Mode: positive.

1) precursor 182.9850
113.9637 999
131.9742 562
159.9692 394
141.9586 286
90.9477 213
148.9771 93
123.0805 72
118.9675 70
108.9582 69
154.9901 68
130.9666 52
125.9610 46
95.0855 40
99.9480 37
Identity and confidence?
Reads as inorganic or metal-containing ion. Confidence 0.80. RT = 6.2 min

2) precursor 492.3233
363.1720 999 C20H28O4P+
307.1088 602 C16H20O4P+
251.0466 512 C12H12O4P+
419.2344 398 C24H36O4P+ loss of C4H11N
475.2968 128 C28H44O4P+ loss of NH3
Best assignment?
Tentatively bis(2,4-ditert-butylphenyl) hydrogen phosphate, CC(C)(C)c1ccc(OP(=O)(O)Oc2ccc(C(C)(C)C)cc2C(C)(C)C)c(C(C)(C)C)c1 (C28H43O4P, [M+NH4]+). Class: Organic phosphoric acids and derivatives. Confidence 0.64. RT = 6.3 min.
Ranked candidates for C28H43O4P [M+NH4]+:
bis(2,4-ditert-butylphenyl) hydrogen phosphate, CC(C)(C)c1ccc(OP(=O)(O)Oc2ccc(C(C)(C)C)cc2C(C)(C)C)c(C(C)(C)C)c1 (0.64)
bis(2,6-ditert-butylphenyl) hydrogen phosphate, CC(C)(C)c1cccc(C(C)(C)C)c1OP(=O)(O)Oc1c(C(C)(C)C)cccc1C(C)(C)C (0.04)
bis(3,5-ditert-butylphenyl) hydrogen phosphate, CC(C)(C)c1cc(OP(=O)(O)Oc2cc(C(C)(C)C)cc(C(C)(C)C)c2)cc(C(C)(C)C)c1 (0.03)
none of these (0.29)

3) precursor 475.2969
363.1720 999 C20H28O4P+
251.0466 769 C12H12O4P+
307.1088 685 C16H20O4P+
419.2343 154 C24H36O4P+ loss of C4H8
475.3004 20 C28H44O4P+ (precursor)
Identity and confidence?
Tentatively bis(2,4-ditert-butylphenyl) hydrogen phosphate, CC(C)(C)c1ccc(OP(=O)(O)Oc2ccc(C(C)(C)C)cc2C(C)(C)C)c(C(C)(C)C)c1 (C28H43O4P, [M+H]+). Class: Organic phosphoric acids and derivatives. Confidence 0.51. RT = 6.3 min.
Ranked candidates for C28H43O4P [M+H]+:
bis(2,4-ditert-butylphenyl) hydrogen phosphate, CC(C)(C)c1ccc(OP(=O)(O)Oc2ccc(C(C)(C)C)cc2C(C)(C)C)c(C(C)(C)C)c1 (0.51)
none of these (0.49)

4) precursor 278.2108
278.2112 999 C17H28NO2+ (precursor)
166.0863 654 C9H12NO2+
151.0628 218 C8H9NO2+•
What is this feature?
Likely 2-Ethylhexyl 4-(dimethylamino)benzoate, CCCCC(CC)COC(=O)c1ccc(N(C)C)cc1 (C17H27NO2, [M+H]+). Class: Benzene and substituted derivatives. Confidence 0.71. RT = 6.3 min.
Ranked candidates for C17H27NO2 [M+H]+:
2-Ethylhexyl 4-(dimethylamino)benzoate, CCCCC(CC)COC(=O)c1ccc(N(C)C)cc1 (0.71)
octyl 4-(dimethylamino)benzoate, CCCCCCCCOC(=O)c1ccc(N(C)C)cc1 (0.15)
Terbucarb, CNC(=O)Oc1c(C(C)(C)C)cc(C)cc1C(C)(C)C (0.04)
none of these (0.10)

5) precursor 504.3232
375.1718 999 C21H28O4P+
319.1090 458 C17H20O4P+
431.2342 419 C25H36O4P+ loss of C4H11N
487.2969 257 C29H44O4P+ loss of NH3
263.0464 241 C13H12O4P+
What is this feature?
Tentatively CC(C)(C)c1cc2c(c(C(C)(C)C)c1)OP(=O)(O)Oc1c(cc(C(C)(C)C)cc1C(C)(C)C)C2 (C29H43O4P, [M+NH4]+). Confidence 0.63. RT = 6.3 min.
Ranked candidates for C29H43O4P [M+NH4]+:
CC(C)(C)c1cc2c(c(C(C)(C)C)c1)OP(=O)(O)Oc1c(cc(C(C)(C)C)cc1C(C)(C)C)C2 (0.63)
none of these (0.37)

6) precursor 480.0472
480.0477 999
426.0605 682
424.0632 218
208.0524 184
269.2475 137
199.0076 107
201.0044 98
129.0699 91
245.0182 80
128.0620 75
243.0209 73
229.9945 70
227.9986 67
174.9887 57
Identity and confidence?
Reads as metal adduct ion. Confidence 0.51. RT = 6.3 min

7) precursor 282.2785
282.2789 999 C18H36NO+ (precursor)
97.1012 398 C7H13+
83.0857 398 C6H11+
247.2419 302 C18H31+ loss of H2O + NH3
265.2524 289 C18H33O+ loss of NH3
95.0855 278 C7H11+
81.0699 243 C6H9+
135.1169 211 C10H15+
149.1324 195 C11H17+
121.1012 193 C9H13+
111.1167 178 C8H15+
109.1013 160 C8H13+
114.0913 152 C6H12NO+
100.0757 141 C5H10NO+
What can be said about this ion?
A weak lead: FA 18:1 amide, C18H35NO, [M+H]+. Confidence 0.52. RT = 6.3 min

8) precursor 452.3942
89.0598 999
133.0859 760
239.1490 738 C10H23O6+
177.1124 109
151.0964 73 C6H15O4+
195.1228 56 C8H19O5+
101.0593 39
105.0700 24
447.3472 22
Annotation?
Likely CCCCCCCCCCCCCCOCCOCCOCCOCCOCCO or a close isomer (C24H50O6, [M+NH4]+). Class: Organooxygen compounds. Confidence 0.74. RT = 6.4 min.
Ranked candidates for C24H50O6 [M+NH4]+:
CCCCCCCCCCCCCCOCCOCCOCCOCCOCCO (0.74)
none of these (0.26)

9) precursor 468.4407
468.4407 999 C29H58NO3+ (precursor)
368.3521 761 C23H46NO2+
311.2937 569 C20H39O2+
102.0912 194 C5H12NO+
328.3205 92 C20H42NO2+
85.0648 54 C5H9O+
84.0808 42 C5H10N+
123.1167 37 C9H15+
81.0699 32 C6H9+
83.0855 16
184.1694 15
What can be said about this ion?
Likely CCCCCCCCCCCCCCCCCC(=O)OCCN1C(C)(C)CC(O)CC1(C)C or a close isomer (C29H57NO3, [M+H]+). Class: Fatty Acyls. Confidence 0.71. RT = 6.4 min.
Ranked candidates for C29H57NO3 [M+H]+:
CCCCCCCCCCCCCCCCCC(=O)OCCN1C(C)(C)CC(O)CC1(C)C (0.71)
none of these (0.29)

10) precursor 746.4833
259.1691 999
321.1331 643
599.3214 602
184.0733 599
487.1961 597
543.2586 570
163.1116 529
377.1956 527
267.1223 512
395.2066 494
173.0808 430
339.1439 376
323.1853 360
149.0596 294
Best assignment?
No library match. Formula: undetermined. By mass alone: 163.1116 C11H15O+. RT = 6.4 min

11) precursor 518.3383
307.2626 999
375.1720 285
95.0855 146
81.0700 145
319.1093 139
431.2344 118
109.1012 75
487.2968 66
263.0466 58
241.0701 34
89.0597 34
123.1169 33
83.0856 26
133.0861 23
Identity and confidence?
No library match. Candidate ion formulas, none certain: C30H49NO4P+, score 0.27. By mass alone: 109.1012 C8H13+, 95.0855 C7H11+, 81.0700 C6H9+. RT = 6.4 min

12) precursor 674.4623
267.1224 999 C14H19O5+
323.1850 899 C18H27O5+
415.1748 366
527.2998 306
471.2375 284
163.1116 263 C11H15O+
433.1853 207 C23H29O8+
489.2478 138 C27H37O8+
107.0490 130 C7H7O+ hydroxybenzyl
219.1743 130 C15H23O+
149.0597 115 C9H9O2+
83.0492 102 C5H7O+
161.0808 53 C7H13O4+
101.0596 45 C5H9O2+
What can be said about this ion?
Likely CC(C)(C)c1cc(CCC(=O)OCC(CO)(CO)COC(=O)CCc2cc(C(C)(C)C)c(O)c(C(C)(C)C)c2)cc(C(C)(C)C)c1O (C39H60O8, [M+NH4]+). Class: Benzene and substituted derivatives. Confidence 0.77. RT = 6.4 min.
Ranked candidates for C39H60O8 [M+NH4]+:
CC(C)(C)c1cc(CCC(=O)OCC(CO)(CO)COC(=O)CCc2cc(C(C)(C)C)c(O)c(C(C)(C)C)c2)cc(C(C)(C)C)c1O (0.77)
none of these (0.23)

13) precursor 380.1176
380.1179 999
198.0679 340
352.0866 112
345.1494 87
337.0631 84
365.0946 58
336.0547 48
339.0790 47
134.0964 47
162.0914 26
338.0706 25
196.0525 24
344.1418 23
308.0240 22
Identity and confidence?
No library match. Candidate ion formulas, none certain: C20H24Cl2NO2+, score 0.74. The first would be C20H23Cl2NO2 as [M+H]+. Assuming C20H24Cl2NO2+: fragment formulas: 352.0866 C18H20Cl2NO2+, 344.1418 C20H23ClNO2+, 338.0706 C17H18Cl2NO2+, 336.0547 C17H16Cl2NO2+, 308.0240 C15H12Cl2NO2+, 198.0679 C10H13ClNO+, 196.0525 C10H11ClNO+, 162.0914 C10H12NO+, 134.0964 C9H12N+. Precursor loses C2H4 to 352.0866. RT = 6.5 min

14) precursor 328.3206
328.3208 999 C20H42NO2+ (precursor)
311.2941 804 C20H39O2+ loss of NH3
95.0856 286 C7H11+
310.3099 224 C20H40NO+ loss of H2O
83.0855 180 C6H11+
81.0698 161 C6H9+
109.1014 104 C8H13+
85.1012 89 C6H13+
97.1013 75 C7H13+
316.1699 55
182.0592 47
99.0376 46
What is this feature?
Likely NAE 18:0, CCCCCCCCCCCCCCCCCC(=O)NCCO or a close isomer (C20H41NO2, [M+H]+). Class: Organonitrogen compounds. Confidence 0.81. RT = 6.5 min.
Ranked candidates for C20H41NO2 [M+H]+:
NAE 18:0, CCCCCCCCCCCCCCCCCC(=O)NCCO (0.81)
none of these (0.19)

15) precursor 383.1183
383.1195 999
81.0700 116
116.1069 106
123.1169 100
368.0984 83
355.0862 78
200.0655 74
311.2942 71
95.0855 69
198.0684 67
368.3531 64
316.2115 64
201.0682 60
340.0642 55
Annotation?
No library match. Formula: undetermined. By mass alone: 123.1169 C9H15+, 116.1069 C6H14NO+, 95.0855 C7H11+, 81.0700 C6H9+. RT = 6.5 min

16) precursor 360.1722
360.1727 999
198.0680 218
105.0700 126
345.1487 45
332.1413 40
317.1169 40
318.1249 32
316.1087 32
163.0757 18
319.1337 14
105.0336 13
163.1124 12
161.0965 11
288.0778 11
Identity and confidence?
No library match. Candidate ion formulas, none certain: C20H27NO3P+, score 0.55; C21H27ClNO2+, score 0.43. The first would be C20H26NO3P as [M+H]+. Assuming C20H27NO3P+: main product ions: 332.1413 C18H23NO3P+, 318.1249 C17H21NO3P+, 316.1087 C17H19NO3P+, 288.0778 C15H15NO3P+, 105.0700 C8H9+. Precursor loses C2H4 to 332.1413, C3H6 to 318.1249. RT = 6.6 min

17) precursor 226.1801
173.1327 999 C13H17+ loss of 2 H2O + NH3
161.9696 991
81.0700 832 C6H9+
95.0856 761 C7H11+
107.0855 511 C8H11+
114.9564 497
131.0857 493 C10H11+ loss of C3H13NO2
226.1804 488 C13H24NO2+ (precursor)
163.1483 374 C12H19+ loss of CH5NO2
93.0699 337 C7H9+
115.9639 306
116.9720 306
191.1440 298 C13H19O+ loss of H2O + NH3
149.1323 283 C11H17+ loss of C2H7NO2
What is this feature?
Ion C13H24NO2+, likely [M+H]+ of C13H23NO2; structure open. Confidence 0.74. RT = 6.6 min

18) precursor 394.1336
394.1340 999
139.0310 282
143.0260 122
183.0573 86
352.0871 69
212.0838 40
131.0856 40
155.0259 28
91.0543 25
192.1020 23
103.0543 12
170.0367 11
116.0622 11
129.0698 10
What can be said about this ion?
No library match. Candidate ion formulas, none certain: C21H26Cl2NO2+, score 0.17. Precursor loses C3H6 to 352.0871. By mass alone: 131.0856 C10H11+, 91.0543 C7H7+. RT = 6.7 min

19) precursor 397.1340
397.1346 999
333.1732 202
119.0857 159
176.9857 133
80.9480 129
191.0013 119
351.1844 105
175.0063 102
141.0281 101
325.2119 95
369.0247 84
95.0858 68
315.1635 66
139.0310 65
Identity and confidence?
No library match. Formula: undetermined. By mass alone: 119.0857 C9H11+, 95.0858 C7H11+. RT = 6.7 min

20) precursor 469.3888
415.3574 999 C28H47O2+ loss of 3 H2O
85.0286 543 C4H5O2+
291.2317 489
433.3679 436 C28H49O3+ loss of 2 H2O
95.0856 344 C7H11+
81.0701 308 C6H9+
83.0857 250 C6H11+
109.1013 247 C8H13+
97.1012 243 C7H13+
121.1012 190 C9H13+
397.3471 187 C28H45O+ loss of H8O4
135.1169 181 C10H15+
133.1012 171 C10H13+
107.0856 152 C8H11+
Annotation?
Best ion formula, uncertain: C28H53O5+. A better scan would help confirm this. Confidence 0.72. RT = 6.7 min

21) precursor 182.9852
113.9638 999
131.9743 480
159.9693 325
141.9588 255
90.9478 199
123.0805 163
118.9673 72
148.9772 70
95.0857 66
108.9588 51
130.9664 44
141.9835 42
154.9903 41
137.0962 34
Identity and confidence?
Reads as inorganic or metal-containing ion. Confidence 0.80. RT = 6.7 min

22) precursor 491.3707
491.3703 999 C28H52NaO5+ (precursor)
211.1306 330 C10H20NaO3+
271.1305 173
172.0860 90
341.2073 49
303.2286 35 C18H32NaO2+
231.1006 35
339.1933 29
239.1607 22
362.1877 20
379.1667 18
435.2284 15
95.0853 11
81.0701 10
Annotation?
Best ion formula, uncertain: C28H52NaO5+. Confidence 0.70. RT = 6.8 min

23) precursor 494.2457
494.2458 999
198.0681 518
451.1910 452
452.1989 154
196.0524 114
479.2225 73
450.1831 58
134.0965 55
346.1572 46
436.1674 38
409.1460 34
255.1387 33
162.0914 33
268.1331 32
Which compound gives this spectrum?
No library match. Formula: undetermined. Precursor loses C3H6 to 452.1989. By mass alone: 134.0965 C9H12N+. RT = 6.9 min

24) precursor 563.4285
339.2511 999 C18H36NaO4+
563.4285 856 C32H60NaO6+ (precursor)
283.1879 421 C14H28NaO4+
247.1673 34
Identity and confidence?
Best ion formula, uncertain: C32H60NaO6+. Confidence 0.67. RT = 6.9 min

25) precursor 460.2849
460.2848 999 C30H38NO3+ (precursor)
312.1954 270 C20H26NO2+
417.2299 191 C27H31NO3+•
445.2611 144 C29H35NO3+•
416.2219 138 C27H30NO3+ loss of C3H8
295.1928 108 C20H25NO+•
294.1848 94 C20H24NO+
444.2530 64 C29H34NO3+ loss of CH4
310.1797 43 C20H24NO2+
119.0856 43 C9H11+
418.2379 42 C27H32NO3+ loss of C3H6
252.1381 41 C17H18NO+
162.0915 37 C10H12NO+
280.1690 30 C19H22NO+
Best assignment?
Best ion formula, uncertain: C30H38NO3+. A better scan would help confirm this. Confidence 0.76. RT = 6.9 min

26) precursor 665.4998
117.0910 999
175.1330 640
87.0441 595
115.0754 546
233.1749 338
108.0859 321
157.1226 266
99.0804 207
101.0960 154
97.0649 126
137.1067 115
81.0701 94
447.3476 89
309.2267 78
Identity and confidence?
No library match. Candidate ion formulas, none certain: C39H69O8+, score 0.32. By mass alone: 157.1226 C9H17O2+, 137.1067 C8H13N2+, 117.0910 C6H13O2+, 115.0754 C6H11O2+, 101.0960 C6H13O+, 99.0804 C6H11O+, 97.0649 C6H9O+, 87.0441 C4H7O2+, 81.0701 C6H9+. RT = 7.0 min

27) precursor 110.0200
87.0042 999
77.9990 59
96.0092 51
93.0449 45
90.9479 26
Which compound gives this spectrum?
Probably not a sample metabolite as such: magnesium adduct ion, MgC2H4N3O+. A better scan would help confirm this. Confidence 0.90. RT = 7.0 min

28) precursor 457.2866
401.2244 999 C24H34O3P+ loss of C4H8
345.1618 354 C20H26O3P+
289.0988 140 C16H18O3P+
457.2874 102 C28H42O3P+ (precursor)
95.0855 21
Identity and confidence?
Ion C28H42O3P+, likely [M+H]+ of C28H41O3P; structure open. Confidence 0.71. RT = 7.0 min.
Ranked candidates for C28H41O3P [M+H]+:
CC(C)(C)c1cc(C(C)(C)C)c2op(O)oc3c(C(C)(C)C)cc(C(C)(C)C)cc3c2c1 (0.27)
none of these (0.73)

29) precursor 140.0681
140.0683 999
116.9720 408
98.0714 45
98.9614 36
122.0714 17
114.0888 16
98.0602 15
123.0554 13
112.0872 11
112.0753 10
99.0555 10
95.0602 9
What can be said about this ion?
Reads as inorganic or metal-containing ion. A better scan would help confirm this. Confidence 0.78. RT = 7.1 min

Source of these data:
Organism or sample type: Homo sapiens
Mass spectrometer: Q Exactive
Clinical group: no disease reported
Method: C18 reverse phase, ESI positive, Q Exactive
Extract: methanol-water (1:1)
Material: tooth powder
Data set: phase2 1000 teeth
